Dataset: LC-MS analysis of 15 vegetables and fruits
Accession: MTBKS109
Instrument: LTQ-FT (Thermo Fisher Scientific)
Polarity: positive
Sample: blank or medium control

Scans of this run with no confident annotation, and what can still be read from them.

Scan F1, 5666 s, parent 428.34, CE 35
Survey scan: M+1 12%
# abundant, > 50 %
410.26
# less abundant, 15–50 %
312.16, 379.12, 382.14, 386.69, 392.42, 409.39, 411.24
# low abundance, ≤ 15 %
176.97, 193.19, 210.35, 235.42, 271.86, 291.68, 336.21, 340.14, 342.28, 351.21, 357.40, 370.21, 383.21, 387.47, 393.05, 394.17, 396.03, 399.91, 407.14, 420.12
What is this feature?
Best ion formula, uncertain: C24H46NO5+. The call may need more than this one scan.

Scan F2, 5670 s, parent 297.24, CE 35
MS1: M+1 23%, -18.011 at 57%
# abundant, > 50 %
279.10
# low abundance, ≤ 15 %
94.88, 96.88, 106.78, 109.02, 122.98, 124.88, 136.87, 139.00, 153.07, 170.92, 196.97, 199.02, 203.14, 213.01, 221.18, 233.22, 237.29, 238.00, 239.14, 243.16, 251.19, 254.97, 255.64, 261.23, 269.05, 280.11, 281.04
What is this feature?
Best ion formula, uncertain: C18H33O3+. The call may need more than this one scan.

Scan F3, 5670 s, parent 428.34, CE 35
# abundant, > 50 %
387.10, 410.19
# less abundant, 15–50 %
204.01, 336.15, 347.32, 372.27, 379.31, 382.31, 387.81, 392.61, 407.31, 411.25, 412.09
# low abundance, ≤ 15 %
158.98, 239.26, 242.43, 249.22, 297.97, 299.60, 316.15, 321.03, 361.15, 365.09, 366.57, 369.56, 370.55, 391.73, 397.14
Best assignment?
Best ion formula, uncertain: C24H46NO5+. The call may need more than this one scan.

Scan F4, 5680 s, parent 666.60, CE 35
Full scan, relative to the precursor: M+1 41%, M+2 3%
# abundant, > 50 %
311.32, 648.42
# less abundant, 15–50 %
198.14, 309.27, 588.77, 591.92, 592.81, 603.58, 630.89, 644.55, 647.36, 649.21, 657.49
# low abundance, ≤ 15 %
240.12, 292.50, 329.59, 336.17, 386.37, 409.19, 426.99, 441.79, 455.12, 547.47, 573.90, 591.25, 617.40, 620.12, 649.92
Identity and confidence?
Best ion formula, uncertain: C41H80NO5+. The call may need more than this one scan.

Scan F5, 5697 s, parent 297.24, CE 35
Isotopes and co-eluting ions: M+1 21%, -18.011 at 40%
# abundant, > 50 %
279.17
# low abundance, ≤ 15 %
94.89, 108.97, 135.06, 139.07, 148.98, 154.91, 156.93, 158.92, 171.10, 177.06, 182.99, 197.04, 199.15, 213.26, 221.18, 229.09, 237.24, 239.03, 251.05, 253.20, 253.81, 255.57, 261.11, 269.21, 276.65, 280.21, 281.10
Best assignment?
Best ion formula, uncertain: C18H33O3+. The call may need more than this one scan.

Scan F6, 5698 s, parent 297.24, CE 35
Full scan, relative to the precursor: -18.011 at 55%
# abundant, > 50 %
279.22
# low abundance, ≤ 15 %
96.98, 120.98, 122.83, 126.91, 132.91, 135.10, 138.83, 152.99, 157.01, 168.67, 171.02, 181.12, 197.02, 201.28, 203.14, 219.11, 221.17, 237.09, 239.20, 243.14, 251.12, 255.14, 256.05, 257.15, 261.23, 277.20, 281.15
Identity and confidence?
Best ion formula, uncertain: C18H33O3+. The call may need more than this one scan.

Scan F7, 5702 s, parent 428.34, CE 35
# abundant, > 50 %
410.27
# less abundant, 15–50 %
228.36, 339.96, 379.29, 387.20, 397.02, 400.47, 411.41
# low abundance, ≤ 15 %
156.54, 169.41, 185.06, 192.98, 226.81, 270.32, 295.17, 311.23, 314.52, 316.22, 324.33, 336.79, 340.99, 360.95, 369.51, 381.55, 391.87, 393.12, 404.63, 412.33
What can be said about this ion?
Best ion formula, uncertain: C24H46NO5+. The call may need more than this one scan.

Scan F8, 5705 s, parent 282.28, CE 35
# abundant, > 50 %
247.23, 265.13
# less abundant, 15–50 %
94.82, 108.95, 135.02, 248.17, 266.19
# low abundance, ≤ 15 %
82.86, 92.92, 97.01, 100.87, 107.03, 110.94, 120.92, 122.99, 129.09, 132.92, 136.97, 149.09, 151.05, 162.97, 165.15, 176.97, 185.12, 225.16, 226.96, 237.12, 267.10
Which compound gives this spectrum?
Best ion formula, uncertain: C18H36NO+. The call may need more than this one scan.

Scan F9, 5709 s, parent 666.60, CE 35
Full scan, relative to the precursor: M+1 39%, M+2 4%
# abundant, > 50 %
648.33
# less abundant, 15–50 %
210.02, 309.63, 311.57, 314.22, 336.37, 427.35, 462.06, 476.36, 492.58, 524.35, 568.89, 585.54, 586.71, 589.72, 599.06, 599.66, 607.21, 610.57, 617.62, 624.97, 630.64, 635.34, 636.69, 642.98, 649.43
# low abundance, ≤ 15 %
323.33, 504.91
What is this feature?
Best ion formula, uncertain: C41H80NO5+. The call may need more than this one scan.

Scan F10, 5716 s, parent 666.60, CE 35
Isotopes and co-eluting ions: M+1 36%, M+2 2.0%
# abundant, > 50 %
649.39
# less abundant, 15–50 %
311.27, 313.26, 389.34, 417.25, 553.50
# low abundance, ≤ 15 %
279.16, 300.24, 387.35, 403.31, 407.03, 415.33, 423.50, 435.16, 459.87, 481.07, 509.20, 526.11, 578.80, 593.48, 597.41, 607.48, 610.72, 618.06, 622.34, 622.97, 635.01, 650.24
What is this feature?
Best ion formula, uncertain: C41H80NO5+. The call may need more than this one scan.

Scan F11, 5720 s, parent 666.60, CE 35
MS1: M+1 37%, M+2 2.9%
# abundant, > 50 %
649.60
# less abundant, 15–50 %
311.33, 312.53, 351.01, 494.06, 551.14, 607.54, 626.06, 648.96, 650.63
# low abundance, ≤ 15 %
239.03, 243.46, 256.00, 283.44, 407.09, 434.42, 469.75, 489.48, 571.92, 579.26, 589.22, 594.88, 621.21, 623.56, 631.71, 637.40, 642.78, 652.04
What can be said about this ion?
Best ion formula, uncertain: C41H80NO5+. The call may need more than this one scan.

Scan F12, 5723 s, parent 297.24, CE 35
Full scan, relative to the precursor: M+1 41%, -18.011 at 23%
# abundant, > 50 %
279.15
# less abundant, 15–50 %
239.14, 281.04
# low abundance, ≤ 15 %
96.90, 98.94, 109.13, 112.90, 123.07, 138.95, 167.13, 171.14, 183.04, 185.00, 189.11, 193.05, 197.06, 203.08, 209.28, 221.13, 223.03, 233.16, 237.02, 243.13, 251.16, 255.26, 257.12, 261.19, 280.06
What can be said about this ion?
Best ion formula, uncertain: C18H33O3+. The call may need more than this one scan.

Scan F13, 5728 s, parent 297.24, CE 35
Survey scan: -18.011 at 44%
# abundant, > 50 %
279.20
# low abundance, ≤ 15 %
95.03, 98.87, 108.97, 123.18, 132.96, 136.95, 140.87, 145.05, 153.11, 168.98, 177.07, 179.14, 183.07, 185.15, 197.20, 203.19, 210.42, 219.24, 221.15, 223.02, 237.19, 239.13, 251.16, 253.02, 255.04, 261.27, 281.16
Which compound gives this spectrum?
Best ion formula, uncertain: C18H33O3+. The call may need more than this one scan.

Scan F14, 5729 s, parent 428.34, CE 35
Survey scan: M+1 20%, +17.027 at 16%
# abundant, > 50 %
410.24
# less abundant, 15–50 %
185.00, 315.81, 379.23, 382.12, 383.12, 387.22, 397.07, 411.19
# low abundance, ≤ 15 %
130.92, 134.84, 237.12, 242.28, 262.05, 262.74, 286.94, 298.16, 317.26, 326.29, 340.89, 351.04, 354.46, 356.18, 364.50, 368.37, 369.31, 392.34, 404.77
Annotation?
Best ion formula, uncertain: C24H46NO5+. The call may need more than this one scan.

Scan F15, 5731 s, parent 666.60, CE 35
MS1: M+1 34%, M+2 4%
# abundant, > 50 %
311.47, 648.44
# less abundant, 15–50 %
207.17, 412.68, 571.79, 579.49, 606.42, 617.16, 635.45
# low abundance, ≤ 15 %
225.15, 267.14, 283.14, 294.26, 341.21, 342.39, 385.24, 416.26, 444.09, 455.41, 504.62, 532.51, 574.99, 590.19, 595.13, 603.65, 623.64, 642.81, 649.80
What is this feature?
Best ion formula, uncertain: C41H80NO5+. The call may need more than this one scan.

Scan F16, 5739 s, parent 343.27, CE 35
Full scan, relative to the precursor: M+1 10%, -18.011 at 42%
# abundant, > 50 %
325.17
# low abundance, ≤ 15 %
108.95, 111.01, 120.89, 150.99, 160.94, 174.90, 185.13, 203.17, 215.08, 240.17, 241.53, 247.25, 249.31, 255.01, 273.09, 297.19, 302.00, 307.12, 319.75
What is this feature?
Best ion formula, uncertain: C20H39O2S+. The call may need more than this one scan.

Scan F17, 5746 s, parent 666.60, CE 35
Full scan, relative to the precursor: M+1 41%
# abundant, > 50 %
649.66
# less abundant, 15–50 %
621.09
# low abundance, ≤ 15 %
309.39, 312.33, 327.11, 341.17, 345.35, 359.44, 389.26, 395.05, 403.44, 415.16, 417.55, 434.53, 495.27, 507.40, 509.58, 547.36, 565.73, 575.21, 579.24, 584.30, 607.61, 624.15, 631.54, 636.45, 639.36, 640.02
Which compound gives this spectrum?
Best ion formula, uncertain: C41H80NO5+. The call may need more than this one scan.

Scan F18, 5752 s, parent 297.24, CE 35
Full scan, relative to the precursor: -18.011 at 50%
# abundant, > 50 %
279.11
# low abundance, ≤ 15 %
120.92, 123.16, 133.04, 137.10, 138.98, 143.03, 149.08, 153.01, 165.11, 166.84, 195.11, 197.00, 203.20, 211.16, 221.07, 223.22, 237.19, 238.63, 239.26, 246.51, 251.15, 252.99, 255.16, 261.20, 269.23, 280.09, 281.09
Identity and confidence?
Best ion formula, uncertain: C18H33O3+. The call may need more than this one scan.

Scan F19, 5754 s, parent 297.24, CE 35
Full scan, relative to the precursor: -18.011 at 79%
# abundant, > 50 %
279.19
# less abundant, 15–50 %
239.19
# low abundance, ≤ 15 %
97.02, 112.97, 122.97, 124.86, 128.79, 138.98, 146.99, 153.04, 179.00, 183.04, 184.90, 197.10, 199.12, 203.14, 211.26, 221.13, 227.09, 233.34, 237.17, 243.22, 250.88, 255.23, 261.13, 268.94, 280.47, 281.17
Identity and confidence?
Best ion formula, uncertain: C18H33O3+. The call may need more than this one scan.
